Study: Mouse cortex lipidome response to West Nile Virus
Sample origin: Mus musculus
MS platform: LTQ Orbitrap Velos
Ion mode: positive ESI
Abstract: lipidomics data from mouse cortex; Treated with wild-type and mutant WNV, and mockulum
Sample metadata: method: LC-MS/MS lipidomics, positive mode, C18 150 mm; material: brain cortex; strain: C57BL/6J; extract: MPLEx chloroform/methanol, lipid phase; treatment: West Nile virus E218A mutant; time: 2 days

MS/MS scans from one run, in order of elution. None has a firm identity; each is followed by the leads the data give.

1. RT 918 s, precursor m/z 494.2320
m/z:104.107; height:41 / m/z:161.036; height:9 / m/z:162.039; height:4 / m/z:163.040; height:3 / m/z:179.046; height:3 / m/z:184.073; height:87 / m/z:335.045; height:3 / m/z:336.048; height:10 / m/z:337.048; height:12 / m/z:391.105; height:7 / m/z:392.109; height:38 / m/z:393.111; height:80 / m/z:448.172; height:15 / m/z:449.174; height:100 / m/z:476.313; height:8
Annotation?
Losses from the precursor: C2H7N to 449.174. Small ions: 104.107 C5H14NO+. Often a marker: 104.107 (choline); isomers are possible. No confident formula. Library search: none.

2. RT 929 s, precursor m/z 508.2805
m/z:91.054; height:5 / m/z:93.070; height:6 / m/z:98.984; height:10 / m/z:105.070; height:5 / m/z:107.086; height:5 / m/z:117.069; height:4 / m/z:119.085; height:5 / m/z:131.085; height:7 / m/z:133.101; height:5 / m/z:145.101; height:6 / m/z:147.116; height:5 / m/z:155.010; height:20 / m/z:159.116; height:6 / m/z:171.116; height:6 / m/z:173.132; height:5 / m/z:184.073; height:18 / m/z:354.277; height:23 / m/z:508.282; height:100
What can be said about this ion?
The ion is C27H43NO6P+. This ion alone may not settle the call.
Assigned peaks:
508.282 C27H43NO6P+ precursor
184.073 C5H15NO4P+
173.132 C13H17+
171.116 C13H15+
159.116 C12H15+
155.010 C3H8O5P+
147.116 C11H15+
145.101 C11H13+
133.101 C10H13+
131.085 C10H11+
119.085 C9H11+
117.069 C9H9+
107.086 C8H11+
105.070 C8H9+
98.984 H4O4P+
93.070 C7H9+
91.054 C7H7+

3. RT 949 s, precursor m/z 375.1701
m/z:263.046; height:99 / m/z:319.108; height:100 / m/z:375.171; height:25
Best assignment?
Tentative composition C21H28O4P+.
Assigned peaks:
375.171 C21H28O4P+ precursor
319.108 C17H20O4P+ loss of C4H8
263.046 C13H12O4P+

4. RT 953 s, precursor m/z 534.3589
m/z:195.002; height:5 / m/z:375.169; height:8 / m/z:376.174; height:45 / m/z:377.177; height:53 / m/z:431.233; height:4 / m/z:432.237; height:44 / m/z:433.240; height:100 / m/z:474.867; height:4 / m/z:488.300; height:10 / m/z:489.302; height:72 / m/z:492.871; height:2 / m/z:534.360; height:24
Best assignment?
Losses from the precursor: C2H7N to 489.302. Formula candidates: C31H52NO4S+ (44% of fragment height). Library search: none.

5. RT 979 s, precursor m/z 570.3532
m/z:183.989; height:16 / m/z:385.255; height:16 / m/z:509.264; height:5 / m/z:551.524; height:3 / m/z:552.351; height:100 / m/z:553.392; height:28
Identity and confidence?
The ion is C30H53NO7P+. This scan alone may not settle the call.

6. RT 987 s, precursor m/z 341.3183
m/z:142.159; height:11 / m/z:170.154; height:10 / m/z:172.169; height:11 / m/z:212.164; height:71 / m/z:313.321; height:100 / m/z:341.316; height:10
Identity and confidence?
No confident formula. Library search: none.

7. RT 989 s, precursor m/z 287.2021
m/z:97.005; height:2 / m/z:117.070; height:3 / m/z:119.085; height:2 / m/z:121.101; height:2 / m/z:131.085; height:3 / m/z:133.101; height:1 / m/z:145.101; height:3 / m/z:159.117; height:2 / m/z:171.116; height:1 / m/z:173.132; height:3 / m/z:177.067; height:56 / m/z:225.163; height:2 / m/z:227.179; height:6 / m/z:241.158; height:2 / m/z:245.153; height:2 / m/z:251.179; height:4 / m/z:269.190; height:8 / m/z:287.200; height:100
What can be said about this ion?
Small ions: 173.132 C13H17+, 145.101 C11H13+, 131.085 C10H11+. No confident formula. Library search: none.

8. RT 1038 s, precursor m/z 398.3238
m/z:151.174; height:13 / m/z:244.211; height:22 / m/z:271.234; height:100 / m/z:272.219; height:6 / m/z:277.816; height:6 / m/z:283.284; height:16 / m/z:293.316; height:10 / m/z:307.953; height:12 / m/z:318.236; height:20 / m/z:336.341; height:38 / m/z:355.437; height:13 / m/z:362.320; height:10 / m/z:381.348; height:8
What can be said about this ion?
Tentative composition C23H44NO4+. This scan alone may not settle the call.

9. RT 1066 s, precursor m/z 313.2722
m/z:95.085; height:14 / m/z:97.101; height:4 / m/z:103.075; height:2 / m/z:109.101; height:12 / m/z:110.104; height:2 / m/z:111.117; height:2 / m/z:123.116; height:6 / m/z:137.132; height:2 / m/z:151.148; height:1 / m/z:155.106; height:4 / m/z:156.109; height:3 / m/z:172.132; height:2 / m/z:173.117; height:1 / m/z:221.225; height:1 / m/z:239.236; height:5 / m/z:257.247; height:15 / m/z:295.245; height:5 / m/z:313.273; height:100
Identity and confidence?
Likely the lipid MG 16:0 (C19H38O4, [M+H-H2O]+).
Assigned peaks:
313.273 C19H37O3+ precursor
257.247 C16H33O2+ loss of C3H4O
239.236 C16H31O+ loss of C3H6O2
221.225 C16H29+ loss of C3H8O3
173.117 C9H17O3+
155.106 C9H15O2+
151.148 C11H19+
137.132 C10H17+
123.116 C9H15+
111.117 C8H15+
109.101 C8H13+
103.075 C5H11O2+
97.101 C7H13+
95.085 C7H11+

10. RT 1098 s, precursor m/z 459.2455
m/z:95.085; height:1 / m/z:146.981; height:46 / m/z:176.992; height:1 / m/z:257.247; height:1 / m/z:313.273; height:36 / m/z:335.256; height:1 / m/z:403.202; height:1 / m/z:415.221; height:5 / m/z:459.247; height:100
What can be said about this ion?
[M+Na]+ of C21H41O7P; a weak lead is C=COP(=O)(O)OCC(O)COC(=O)CCCCCCCCCCCCCCC or something close to it. Class: Glycerophospholipids.
Possible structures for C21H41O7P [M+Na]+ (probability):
C=COP(=O)(O)OCC(O)COC(=O)CCCCCCCCCCCCCCC 25%
CCCCCCCCCCCCCCCC(=O)OCC(O)COP1(=O)OCCO1 (in silico) 10%
something else 65%
Assigned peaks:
459.247 C21H41NaO7P+ precursor
415.221 C19H37NaO6P+ loss of C2H4O
313.273 C19H37O3+
146.981 C2H5NaO4P+

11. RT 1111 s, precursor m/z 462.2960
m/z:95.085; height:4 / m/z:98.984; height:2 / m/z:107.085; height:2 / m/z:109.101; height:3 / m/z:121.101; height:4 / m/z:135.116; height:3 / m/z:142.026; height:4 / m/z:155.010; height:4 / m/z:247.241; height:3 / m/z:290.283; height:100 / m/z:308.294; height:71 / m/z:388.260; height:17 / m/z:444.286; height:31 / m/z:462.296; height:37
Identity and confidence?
Likely the lipid LPE O-18:3 (C23H44NO6P, [M+H]+).
Assigned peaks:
462.296 C23H45NO6P+ precursor
444.286 C23H43NO5P+ loss of H2O
388.260 C20H39NO4P+ loss of C3H6O2
308.294 C20H38NO+
290.283 C20H36N+
121.101 C9H13+

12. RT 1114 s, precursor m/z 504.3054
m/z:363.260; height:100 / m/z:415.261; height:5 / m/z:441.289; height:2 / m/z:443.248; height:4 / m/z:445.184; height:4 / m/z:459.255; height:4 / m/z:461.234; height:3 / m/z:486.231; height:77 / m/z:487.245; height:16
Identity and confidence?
The ion is C25H47NO7P+. This scan alone may not settle the call.

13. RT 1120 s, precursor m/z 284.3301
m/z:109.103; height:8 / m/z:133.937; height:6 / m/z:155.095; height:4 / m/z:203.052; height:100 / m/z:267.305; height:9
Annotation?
The ion is C19H42N+. Much of the strong signal is not assigned to this ion.

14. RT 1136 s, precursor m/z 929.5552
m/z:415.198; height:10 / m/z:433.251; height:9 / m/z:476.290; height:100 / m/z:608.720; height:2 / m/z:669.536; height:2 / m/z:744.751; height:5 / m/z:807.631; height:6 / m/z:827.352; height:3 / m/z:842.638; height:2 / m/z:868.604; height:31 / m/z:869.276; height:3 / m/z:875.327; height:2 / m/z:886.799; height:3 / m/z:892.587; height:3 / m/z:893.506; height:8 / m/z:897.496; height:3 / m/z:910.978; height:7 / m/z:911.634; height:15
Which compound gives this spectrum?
The ion is C42H88N2NaO14P2+. This scan alone may not settle the call.

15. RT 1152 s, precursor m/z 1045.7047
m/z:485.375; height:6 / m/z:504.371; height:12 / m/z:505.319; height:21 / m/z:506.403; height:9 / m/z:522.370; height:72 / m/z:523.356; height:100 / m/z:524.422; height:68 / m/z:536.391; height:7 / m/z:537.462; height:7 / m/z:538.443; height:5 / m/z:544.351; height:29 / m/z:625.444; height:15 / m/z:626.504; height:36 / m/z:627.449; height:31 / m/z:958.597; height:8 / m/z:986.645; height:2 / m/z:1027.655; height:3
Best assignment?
Tentative composition C52H105N2O14P2+. The selected precursor is its M+2 isotope peak.

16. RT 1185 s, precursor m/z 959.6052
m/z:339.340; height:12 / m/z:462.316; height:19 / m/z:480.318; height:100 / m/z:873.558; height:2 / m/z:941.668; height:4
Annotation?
Likely the lipid LPE 18:1 (C23H46NO7P, [2M+H]+). This ion alone may not settle the call.
Assigned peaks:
480.318 C23H46NO9+

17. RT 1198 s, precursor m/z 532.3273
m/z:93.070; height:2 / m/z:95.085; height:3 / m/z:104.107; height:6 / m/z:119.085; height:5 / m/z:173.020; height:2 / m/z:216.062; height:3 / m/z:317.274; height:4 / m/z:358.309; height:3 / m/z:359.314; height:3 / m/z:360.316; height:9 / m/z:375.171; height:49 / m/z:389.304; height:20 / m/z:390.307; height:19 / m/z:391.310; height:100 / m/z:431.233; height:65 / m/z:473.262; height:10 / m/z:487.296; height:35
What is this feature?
Losses from the precursor: C2H8NO4P to 391.310. Small ions: 104.107 C5H14NO+. No confident formula. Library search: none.

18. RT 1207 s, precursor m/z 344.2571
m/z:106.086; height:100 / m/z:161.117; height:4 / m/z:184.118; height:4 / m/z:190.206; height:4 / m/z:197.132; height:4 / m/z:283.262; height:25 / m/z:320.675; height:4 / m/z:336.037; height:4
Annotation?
Small ions: 106.086 C4H12NO2+. Formula candidates: C22H34NO2+ (45% of fragment height). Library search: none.

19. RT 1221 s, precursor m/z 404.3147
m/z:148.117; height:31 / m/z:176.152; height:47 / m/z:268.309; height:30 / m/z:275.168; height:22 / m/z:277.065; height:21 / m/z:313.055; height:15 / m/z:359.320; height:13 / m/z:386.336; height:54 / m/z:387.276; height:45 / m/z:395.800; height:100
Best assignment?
Tentative composition C25H42NO3+.

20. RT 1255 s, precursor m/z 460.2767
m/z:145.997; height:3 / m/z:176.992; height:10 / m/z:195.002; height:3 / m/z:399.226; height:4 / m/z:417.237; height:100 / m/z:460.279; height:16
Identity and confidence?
Likely the lipid LPE O-16:1 (C21H44NO6P, [M+Na]+).
Assigned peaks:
460.279 C21H44NNaO6P+ precursor
417.237 C19H39NaO6P+ loss of C2H5N
399.226 C19H37NaO5P+ loss of C2H7NO
176.992 C3H7NaO5P+

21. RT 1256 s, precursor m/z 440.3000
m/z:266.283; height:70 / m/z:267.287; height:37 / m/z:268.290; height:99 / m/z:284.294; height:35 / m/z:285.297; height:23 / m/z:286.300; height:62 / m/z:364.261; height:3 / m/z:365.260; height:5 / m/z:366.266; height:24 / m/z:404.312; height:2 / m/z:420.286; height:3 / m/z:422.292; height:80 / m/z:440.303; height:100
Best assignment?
Tentative composition C21H45NO6P+. The selected precursor is its M+2 isotope peak.

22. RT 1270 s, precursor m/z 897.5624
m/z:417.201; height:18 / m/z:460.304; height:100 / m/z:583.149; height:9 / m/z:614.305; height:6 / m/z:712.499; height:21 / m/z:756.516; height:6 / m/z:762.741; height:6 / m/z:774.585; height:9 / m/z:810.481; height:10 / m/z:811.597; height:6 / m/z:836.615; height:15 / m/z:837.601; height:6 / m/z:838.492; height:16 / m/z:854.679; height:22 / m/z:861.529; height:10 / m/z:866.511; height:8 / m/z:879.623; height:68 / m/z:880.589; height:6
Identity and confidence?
Tentative composition C42H88N2NaO12P2+. This ion alone may not settle the call.

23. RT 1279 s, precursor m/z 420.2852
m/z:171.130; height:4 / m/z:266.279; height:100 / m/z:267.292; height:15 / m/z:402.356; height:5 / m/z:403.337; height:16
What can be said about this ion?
Tentative composition C21H43NO5P+. This ion alone may not settle the call. Much of the strong signal is not assigned to this ion.

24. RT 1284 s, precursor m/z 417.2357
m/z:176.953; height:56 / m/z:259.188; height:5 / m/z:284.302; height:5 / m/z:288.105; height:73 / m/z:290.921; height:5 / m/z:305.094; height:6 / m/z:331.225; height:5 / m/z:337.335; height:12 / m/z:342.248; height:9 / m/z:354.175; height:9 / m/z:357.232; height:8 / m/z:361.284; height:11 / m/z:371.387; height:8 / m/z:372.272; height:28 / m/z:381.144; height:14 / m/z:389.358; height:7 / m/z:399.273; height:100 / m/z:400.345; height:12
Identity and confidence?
The ion is C19H39NaO6P+. This scan alone may not settle the call. Much of the strong signal is not assigned to this ion.

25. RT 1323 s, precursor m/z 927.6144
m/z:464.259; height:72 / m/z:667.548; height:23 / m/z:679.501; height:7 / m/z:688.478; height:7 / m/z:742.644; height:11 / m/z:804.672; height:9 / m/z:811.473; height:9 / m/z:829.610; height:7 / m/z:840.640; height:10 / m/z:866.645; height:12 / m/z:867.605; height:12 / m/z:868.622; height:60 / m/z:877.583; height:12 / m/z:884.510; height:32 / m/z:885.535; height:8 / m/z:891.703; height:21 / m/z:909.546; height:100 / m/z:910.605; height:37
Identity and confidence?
Tentative composition C46H93N2O12P2+. This ion alone may not settle the call.
